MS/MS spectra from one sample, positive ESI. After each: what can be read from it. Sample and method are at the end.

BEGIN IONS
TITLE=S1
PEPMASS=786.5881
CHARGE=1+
184.0706 999 C5H15NO4P+
786.5897 178 precursor
185.0746 123
124.9971 79
END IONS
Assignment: Ion formula probably C44H85NO8P+. This scan alone may not settle the call. (p = 0.84). Retention time: 862 s. CE 20.

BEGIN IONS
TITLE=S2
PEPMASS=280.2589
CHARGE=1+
55.0527 999 C4H7+
57.0691 842 C4H9+
44.0125 419 CH2NO+
57.0321 293 C3H5O+
175.1463 272
238.2469 247
181.1584 227 C12H21O+ loss of C6H13N
152.1143 212
135.1164 202 C10H15+
220.0120 197
69.0691 192 C5H9+
134.1042 177
262.2534 166 C18H32N+ loss of H2O
128.9356 161
53.0388 126 C4H5+
155.0027 121
83.0508 45
104.1006 45
119.1433 45
204.1887 45
210.0698 45
236.1844 45
259.2128 45
END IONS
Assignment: Ion formula probably C18H34NO+. This scan alone may not settle the call. (p = 0.70). Retention time: 862 s. CE 20.

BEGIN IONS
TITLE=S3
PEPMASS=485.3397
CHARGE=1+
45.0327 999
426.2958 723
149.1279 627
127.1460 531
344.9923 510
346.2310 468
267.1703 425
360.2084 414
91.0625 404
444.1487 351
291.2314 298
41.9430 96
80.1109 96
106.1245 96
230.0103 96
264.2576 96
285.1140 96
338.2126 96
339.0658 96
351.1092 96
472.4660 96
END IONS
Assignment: By mass alone: 127.1460 C9H19+, 45.0327 C2H5O+. Formula: undetermined. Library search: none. Retention time: 862 s. CE 20.

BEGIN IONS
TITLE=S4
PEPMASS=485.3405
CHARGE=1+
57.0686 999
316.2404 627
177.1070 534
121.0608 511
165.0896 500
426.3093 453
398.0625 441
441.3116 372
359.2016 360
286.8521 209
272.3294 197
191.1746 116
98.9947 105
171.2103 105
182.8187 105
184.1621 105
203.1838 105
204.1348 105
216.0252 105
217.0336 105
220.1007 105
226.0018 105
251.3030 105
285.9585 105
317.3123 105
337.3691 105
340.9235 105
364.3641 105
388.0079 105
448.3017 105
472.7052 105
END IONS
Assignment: By mass alone: 171.2103 C12H27+, 57.0686 C4H9+. Formula: undetermined. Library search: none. Retention time: 863 s. CE 20.

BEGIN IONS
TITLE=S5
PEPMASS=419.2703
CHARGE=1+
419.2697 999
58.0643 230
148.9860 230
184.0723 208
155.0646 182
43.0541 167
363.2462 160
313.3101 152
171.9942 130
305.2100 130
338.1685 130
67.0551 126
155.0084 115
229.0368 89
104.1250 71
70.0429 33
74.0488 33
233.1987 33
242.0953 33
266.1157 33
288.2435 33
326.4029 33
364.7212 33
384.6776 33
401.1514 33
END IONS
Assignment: By mass alone: 67.0551 C5H7+, 58.0643 C3H8N+, 43.0541 C3H7+. Formula: undetermined. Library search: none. Retention time: 863 s. CE 20.

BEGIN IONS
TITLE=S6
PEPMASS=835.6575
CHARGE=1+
652.5942 999
835.6620 616 precursor
776.5787 530
146.9793 511
653.5556 402
184.0771 331
833.6349 303
650.5772 260
630.6025 251
348.3636 241 C24H46N+
124.9981 218
278.9480 218
351.1591 213
341.3004 208
126.0537 199
191.1785 194 C14H23+
596.2170 189
289.2578 180 C17H34N2Na+
517.0063 180
264.2676 175
653.5257 175
605.5402 170
778.5877 170
754.5759 166
833.6655 166
651.5773 151
653.5903 151
131.9982 147
633.0590 147
766.5656 147
654.6544 133
651.5234 128
628.5314 123
294.9391 118
523.2505 118
577.5119 118
END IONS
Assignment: Ion formula probably C47H93N2NaO6P+. This scan alone may not settle the call. (p = 0.72). Retention time: 863 s. CE 20.

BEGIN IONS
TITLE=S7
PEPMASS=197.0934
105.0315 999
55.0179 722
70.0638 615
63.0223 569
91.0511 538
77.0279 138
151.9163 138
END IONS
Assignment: By mass alone: 55.0179 C3H3O+. Formula: undetermined. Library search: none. Retention time: 863 s. CE 20.

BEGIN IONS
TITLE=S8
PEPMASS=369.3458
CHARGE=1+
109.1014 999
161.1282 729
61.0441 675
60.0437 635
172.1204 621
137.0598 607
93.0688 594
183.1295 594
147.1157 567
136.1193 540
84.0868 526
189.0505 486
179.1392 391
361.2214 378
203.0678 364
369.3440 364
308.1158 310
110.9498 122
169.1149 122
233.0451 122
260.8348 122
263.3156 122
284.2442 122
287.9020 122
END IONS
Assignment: Ion formula probably C27H45+. This scan alone may not settle the call. Some main peaks are unassigned, so the spectrum may be mixed. Retention time: 863 s. CE 20.

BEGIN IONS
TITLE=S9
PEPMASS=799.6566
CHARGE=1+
184.0707 999 C5H15NO4P+
799.6563 162 precursor
60.0808 81 C3H10N+
185.0740 78
195.0005 57
649.7089 57
612.2121 52
86.0934 49
628.5906 49
750.5659 49
797.6285 49
754.5715 48
583.1576 46
738.1549 46
459.2365 45
631.5574 45
124.9983 44
480.8289 44
739.4548 42
166.0611 41 C5H13NO3P+
END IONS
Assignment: Ion formula probably C46H92N2O6P+. (p = 0.65). Retention time: 863 s. CE 20.

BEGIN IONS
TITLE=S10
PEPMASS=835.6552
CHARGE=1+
652.5888 999
184.0701 526
146.9799 420
835.6539 305 precursor
111.1134 184
505.1152 184
655.6116 174
653.5951 128
654.6044 121
810.6486 121
650.5692 115
650.5081 112
776.7645 112
795.8919 109
833.6434 109
366.2029 106
774.5784 100
771.5464 93
577.5124 90
580.6461 90
651.5826 90
652.6286 90
493.2639 87
608.5504 87
804.5309 84
825.6738 72
516.8250 68
651.5226 68
780.5482 68
808.6107 68
393.1735 65
576.4931 65
833.8181 62
612.5972 59 C40H79NNaO+
771.9307 53
833.5730 53
END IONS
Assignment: Ion formula probably C47H93N2NaO6P+. This scan alone may not settle the call. (p = 0.70). Retention time: 863 s. CE 20.

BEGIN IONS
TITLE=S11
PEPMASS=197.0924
55.0529 999 C4H7+
71.0475 661 C4H7O+
166.0734 605
119.0461 577
105.0454 549
41.0378 535 C3H5+
105.0326 506 C7H5O+ loss of C7H8
53.8929 127
59.9332 127
67.0643 127
68.9202 127
124.1389 127
138.8806 127
162.0068 127
END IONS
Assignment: Ion formula probably C14H13O+. This scan alone may not settle the call. (p = 0.81). Retention time: 864 s. CE 20.
Structure candidates for C14H12O [M+H]+, most likely first: 4-Methylbenzophenone, Cc1ccc(C(=O)c2ccccc2)cc1 0.08 | 2-cyclohexa-1,2,4-trien-1-yl-1-phenylethanone, O=C(CC1=C=CC=CC1)c1ccccc1 0.03 | 1,2-Diphenylethanone, O=C(Cc1ccccc1)c1ccccc1 0.03 | not listed 0.86

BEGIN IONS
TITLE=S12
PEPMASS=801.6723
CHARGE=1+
184.0703 999 C5H15NO4P+
801.6677 189
799.6602 165
86.0952 144 C5H12N+
185.0741 116
474.3744 109
568.5007 93
515.2530 70
557.5145 67
124.9983 58
186.0797 56
589.5095 55
621.4779 54
686.5463 54 C39H77NO6P+
71.0848 52 C5H11+
194.9988 52
599.4911 49
319.2280 46
606.5580 43 C35H77NO4P+
397.3614 42
END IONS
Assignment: A weak lead: SM 41:1;O2, C46H93N2O6P, [M+H]+. (p = 0.58) The spectrum may be mixed. Retention time: 864 s. CE 20.

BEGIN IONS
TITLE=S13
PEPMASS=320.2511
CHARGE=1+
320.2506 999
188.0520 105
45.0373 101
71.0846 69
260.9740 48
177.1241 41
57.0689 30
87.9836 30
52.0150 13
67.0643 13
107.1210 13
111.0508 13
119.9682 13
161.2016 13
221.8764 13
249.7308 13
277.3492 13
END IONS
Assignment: By mass alone: 71.0846 C5H11+, 57.0689 C4H9+. Formula: undetermined. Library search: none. Retention time: 864 s. CE 20.

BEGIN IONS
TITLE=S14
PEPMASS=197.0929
119.0472 999 C8H7O+ loss of C6H6
197.0936 655 precursor
51.0212 639 C4H3+
77.0373 491 C6H5+
70.9045 147
94.0537 147
123.0800 147
162.8300 147
END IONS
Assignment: Ion formula probably C14H13O+. This scan alone may not settle the call. (p = 0.82). Retention time: 864 s. CE 20.
Structure candidates for C14H12O [M+H]+, most likely first: 4-Methylbenzophenone, Cc1ccc(C(=O)c2ccccc2)cc1 0.08 | 2-cyclohexa-1,2,4-trien-1-yl-1-phenylethanone, O=C(CC1=C=CC=CC1)c1ccccc1 0.03 | 1,2-Diphenylethanone, O=C(Cc1ccccc1)c1ccccc1 0.03 | not listed 0.86

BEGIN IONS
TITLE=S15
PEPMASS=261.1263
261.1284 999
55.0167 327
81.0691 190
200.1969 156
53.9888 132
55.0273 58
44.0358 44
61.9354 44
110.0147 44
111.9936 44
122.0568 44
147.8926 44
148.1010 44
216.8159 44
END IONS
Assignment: By mass alone: 55.0273 C2H3N2+, 55.0167 C3H3O+. Formula: undetermined. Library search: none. Retention time: 865 s. CE 20.

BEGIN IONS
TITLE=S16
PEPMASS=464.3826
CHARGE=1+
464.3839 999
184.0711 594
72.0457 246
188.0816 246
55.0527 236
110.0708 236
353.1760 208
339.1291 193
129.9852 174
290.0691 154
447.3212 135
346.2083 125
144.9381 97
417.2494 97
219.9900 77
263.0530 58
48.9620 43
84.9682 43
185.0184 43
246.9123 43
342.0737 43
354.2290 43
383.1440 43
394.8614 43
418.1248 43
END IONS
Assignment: By mass alone: 72.0457 C3H6NO+, 55.0527 C4H7+. Formula: undetermined. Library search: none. Retention time: 865 s. CE 20.

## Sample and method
Source: Homo sapiens
Instrument: Bruker TIMS tof MS
Run details: extract: untreated raw urine; material: urine; factor: Metabolite peak Area; sample source: Urine; chromatography: Reversed phase; Bruker Intensity Solo 1.8 C18-2 (2.1 × 100 mm 1.8 μm 90 Å)
Dataset: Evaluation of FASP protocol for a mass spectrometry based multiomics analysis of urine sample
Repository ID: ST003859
